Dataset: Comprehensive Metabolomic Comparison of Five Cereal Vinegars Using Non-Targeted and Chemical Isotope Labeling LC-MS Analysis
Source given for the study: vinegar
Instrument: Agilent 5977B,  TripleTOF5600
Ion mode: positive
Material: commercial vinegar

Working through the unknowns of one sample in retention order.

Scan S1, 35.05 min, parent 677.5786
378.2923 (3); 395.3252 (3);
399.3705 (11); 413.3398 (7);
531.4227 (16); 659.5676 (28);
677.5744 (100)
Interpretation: Best ion formula, uncertain: C39H78N2NaO5+. This ion alone may not settle the call. Confidence 0.68.
Peak formulas, by exact mass: 677.5744 precursor | 659.5676 C39H76N2NaO4+ | 413.3398 C23H45N2O4+ | 399.3705 C25H48N2Na+

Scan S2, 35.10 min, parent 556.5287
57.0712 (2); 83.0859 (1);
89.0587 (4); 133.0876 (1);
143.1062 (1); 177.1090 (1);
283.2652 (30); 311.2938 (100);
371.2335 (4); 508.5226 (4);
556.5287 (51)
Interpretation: Best ion formula, uncertain: C34H70NO4+. Confidence 0.89.
Peak formulas, by exact mass: 556.5287 precursor | 311.2938 C20H39O2+ | 283.2652 C18H35O2+

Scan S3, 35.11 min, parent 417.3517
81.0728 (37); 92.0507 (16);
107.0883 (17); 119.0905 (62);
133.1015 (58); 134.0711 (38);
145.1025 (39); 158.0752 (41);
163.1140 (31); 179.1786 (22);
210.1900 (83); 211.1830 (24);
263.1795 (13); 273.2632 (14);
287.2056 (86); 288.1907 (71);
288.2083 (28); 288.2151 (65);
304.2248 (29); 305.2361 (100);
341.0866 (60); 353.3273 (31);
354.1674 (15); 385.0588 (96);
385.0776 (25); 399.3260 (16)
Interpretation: Low-mass fragments fit 145.1025 C11H13+, 134.0711 C7H8N3+, 133.1015 C10H13+, 92.0507 C6H6N+.

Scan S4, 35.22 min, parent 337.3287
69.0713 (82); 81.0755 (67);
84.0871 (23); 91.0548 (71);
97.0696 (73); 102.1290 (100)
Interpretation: Low-mass fragments fit 102.1290 C6H16N+, 91.0548 C7H7+. Often a marker: 91.0548 (benzyl or tropylium); isomers are possible.

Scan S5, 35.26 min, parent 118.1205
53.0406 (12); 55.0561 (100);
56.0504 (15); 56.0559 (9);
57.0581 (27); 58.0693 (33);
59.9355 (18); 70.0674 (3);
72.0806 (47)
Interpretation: Low-mass fragments fit 72.0806 C4H10N+.

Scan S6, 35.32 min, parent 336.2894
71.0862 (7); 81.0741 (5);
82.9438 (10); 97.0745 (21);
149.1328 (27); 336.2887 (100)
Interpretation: Ion formula C21H38NO2+; adduct and structure open.

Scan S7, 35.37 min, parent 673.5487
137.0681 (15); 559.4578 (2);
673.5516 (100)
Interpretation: [M+Na]+ of C39H74N2O5; a weak lead is CCCCCCCCC=CCCCCCCCC(=O)OC(CCCCCCCC)CCCCCCC(=O)NC(CCCN)C(=O)O or something close to it. Class: Carboxylic acids and derivatives. This ion alone may not settle the call. Confidence 0.52.
Peak formulas, by exact mass: 673.5516 precursor | 137.0681 C5H10N2NaO+

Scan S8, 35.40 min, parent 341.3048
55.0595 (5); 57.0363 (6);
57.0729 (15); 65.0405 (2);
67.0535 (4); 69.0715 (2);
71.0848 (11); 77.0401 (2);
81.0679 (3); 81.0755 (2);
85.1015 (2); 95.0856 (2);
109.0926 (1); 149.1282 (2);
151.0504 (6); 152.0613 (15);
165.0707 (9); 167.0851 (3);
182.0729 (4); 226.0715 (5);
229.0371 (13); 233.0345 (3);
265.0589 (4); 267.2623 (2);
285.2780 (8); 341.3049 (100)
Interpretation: Ion formula C21H41O3+; adduct and structure open.

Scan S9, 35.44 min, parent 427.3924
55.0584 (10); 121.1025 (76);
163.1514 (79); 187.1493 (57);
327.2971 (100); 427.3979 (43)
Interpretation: Ion formula C30H51O+; adduct and structure open. This scan alone may not settle the call.

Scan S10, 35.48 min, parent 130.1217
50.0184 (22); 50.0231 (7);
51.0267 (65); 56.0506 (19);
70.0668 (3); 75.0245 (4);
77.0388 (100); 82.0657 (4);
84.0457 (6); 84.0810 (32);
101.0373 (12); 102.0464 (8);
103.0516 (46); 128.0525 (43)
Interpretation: Best ion formula, uncertain: C7H16NO+. The call may need more than this one scan.

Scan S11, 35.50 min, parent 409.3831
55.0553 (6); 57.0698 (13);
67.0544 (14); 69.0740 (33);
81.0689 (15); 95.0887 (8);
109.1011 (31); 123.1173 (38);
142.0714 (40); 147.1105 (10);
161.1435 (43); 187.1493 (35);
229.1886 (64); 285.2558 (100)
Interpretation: Low-mass fragments fit 123.1173 C9H15+, 109.1011 C8H13+, 67.0544 C5H7+, 57.0698 C4H9+, 55.0553 C4H7+.

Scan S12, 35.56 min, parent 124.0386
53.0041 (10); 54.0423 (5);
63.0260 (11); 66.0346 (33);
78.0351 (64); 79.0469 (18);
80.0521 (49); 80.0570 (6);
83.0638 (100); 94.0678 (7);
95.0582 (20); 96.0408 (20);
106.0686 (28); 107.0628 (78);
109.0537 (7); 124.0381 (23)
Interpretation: Best ion formula, uncertain: C6H6NO2+. The call may need more than this one scan.

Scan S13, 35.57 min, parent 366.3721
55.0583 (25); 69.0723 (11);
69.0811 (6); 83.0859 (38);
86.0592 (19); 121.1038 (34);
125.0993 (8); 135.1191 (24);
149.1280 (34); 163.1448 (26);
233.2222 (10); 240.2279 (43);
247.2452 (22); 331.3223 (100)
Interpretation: Low-mass fragments fit 149.1280 C6H17N2O2+, 86.0592 C4H8NO+, 83.0859 C6H11+.

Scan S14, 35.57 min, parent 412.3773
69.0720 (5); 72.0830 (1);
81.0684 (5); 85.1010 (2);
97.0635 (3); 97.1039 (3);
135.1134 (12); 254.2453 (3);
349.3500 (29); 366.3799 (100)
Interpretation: Ion formula C25H50NO3+; adduct and structure open. This scan alone may not settle the call. Some main peaks are unassigned, so the spectrum may be mixed.

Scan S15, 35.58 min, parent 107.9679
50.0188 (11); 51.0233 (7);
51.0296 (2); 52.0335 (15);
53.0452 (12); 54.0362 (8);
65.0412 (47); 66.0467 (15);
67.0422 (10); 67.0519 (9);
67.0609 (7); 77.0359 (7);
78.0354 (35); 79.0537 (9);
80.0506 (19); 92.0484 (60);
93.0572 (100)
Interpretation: Unknown.

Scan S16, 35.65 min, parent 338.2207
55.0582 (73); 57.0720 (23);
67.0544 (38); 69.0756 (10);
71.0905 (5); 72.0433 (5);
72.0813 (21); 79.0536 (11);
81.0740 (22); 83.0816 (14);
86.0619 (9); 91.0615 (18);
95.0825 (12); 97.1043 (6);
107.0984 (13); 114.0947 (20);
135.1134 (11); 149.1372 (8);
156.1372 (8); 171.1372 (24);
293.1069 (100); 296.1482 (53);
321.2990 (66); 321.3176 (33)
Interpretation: Low-mass fragments fit 72.0813 C4H10N+, 67.0544 C5H7+.
